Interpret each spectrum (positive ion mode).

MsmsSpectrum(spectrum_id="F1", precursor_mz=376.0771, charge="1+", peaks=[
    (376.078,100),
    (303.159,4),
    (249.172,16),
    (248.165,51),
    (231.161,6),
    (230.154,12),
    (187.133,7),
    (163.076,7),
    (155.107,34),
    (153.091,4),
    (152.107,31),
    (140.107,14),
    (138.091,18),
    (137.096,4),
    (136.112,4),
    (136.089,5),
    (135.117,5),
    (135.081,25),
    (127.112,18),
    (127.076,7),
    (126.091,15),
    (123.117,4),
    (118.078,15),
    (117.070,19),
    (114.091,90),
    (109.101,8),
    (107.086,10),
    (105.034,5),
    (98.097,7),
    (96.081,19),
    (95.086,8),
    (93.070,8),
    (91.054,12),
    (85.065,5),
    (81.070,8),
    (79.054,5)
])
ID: By mass alone: 155.107 C9H15O2+, 152.107 C9H14NO+, 140.107 C8H14NO+, 138.091 C8H12NO+, 135.117 C10H15+, 135.081 C9H11O+, 127.112 C8H15O+, 127.076 C7H11O2+, 126.091 C7H12NO+, 117.070 C9H9+, 114.091 C6H12NO+, 109.101 C8H13+, 107.086 C8H11+, 98.097 C6H12N+, 96.081 C6H10N+, 95.086 C7H11+, 93.070 C7H9+, 91.054 C7H7+, 85.065 C5H9O+, 81.070 C6H9+, 79.054 C6H7+. Observed at 9.9 min.

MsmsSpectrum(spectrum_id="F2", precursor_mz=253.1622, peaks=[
    (253.162,18,"precursor"),
    (235.170,3),
    (204.187,7),
    (203.180,39,"C15H23+ (H2OS lost)"),
    (189.164,2),
    (179.107,3),
    (175.148,5,"C13H19+ (C2H6OS lost)"),
    (163.112,3),
    (161.133,21,"C12H17+ (C3H8OS lost)"),
    (149.133,5,"C11H17+"),
    (147.117,100,"C11H15+"),
    (135.117,7,"C10H15+"),
    (134.109,3),
    (133.101,11,"C10H13+"),
    (125.096,4,"C8H13O+"),
    (125.060,19),
    (121.101,5,"C9H13+"),
    (119.086,10,"C9H11+"),
    (113.060,6),
    (109.101,3),
    (107.086,8,"C8H11+"),
    (105.070,4),
    (101.042,14,"C5H9S+"),
    (95.086,3),
    (95.049,2),
    (93.070,3),
    (81.070,3)
])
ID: Best ion formula, uncertain: C15H25OS+. Observed at 9.9 min.

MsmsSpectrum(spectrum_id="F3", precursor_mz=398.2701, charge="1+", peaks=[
    (398.270,100,"precursor"),
    (380.325,1),
    (348.254,1,"C21H34NO3+ (C4H2 lost)"),
    (304.263,1),
    (235.170,1,"C15H23O2+"),
    (220.169,1,"C14H22NO+"),
    (203.143,1,"C14H19O+"),
    (186.149,1,"C10H20NO2+"),
    (172.133,7,"C9H18NO2+"),
    (167.107,1,"C10H15O2+"),
    (161.133,1,"C12H17+"),
    (159.117,1,"C12H15+"),
    (154.123,14,"C9H16NO+"),
    (149.133,1,"C11H17+"),
    (149.096,1,"C10H13O+"),
    (147.117,1,"C11H15+"),
    (143.107,1,"C8H15O2+"),
    (140.107,1,"C8H14NO+"),
    (137.096,1,"C9H13O+"),
    (135.117,1,"C10H15+"),
    (133.101,1,"C10H13+"),
    (125.096,2,"C8H13O+"),
    (123.081,1,"C8H11O+"),
    (121.101,1,"C9H13+"),
    (119.086,2,"C9H11+"),
    (111.081,1,"C7H11O+"),
    (109.101,2,"C8H13+"),
    (109.065,1,"C7H9O+"),
    (107.086,2,"C8H11+"),
    (105.070,1,"C8H9+"),
    (97.065,1,"C6H9O+"),
    (95.086,1,"C7H11+"),
    (95.049,1,"C6H7O+"),
    (93.070,1,"C7H9+"),
    (85.065,1,"C5H9O+"),
    (81.070,1,"C6H9+")
])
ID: Best ion formula, uncertain: C25H36NO3+. Observed at 9.9 min.

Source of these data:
Source given for the study: environmental samples
Acquired on: Q Exactive
Study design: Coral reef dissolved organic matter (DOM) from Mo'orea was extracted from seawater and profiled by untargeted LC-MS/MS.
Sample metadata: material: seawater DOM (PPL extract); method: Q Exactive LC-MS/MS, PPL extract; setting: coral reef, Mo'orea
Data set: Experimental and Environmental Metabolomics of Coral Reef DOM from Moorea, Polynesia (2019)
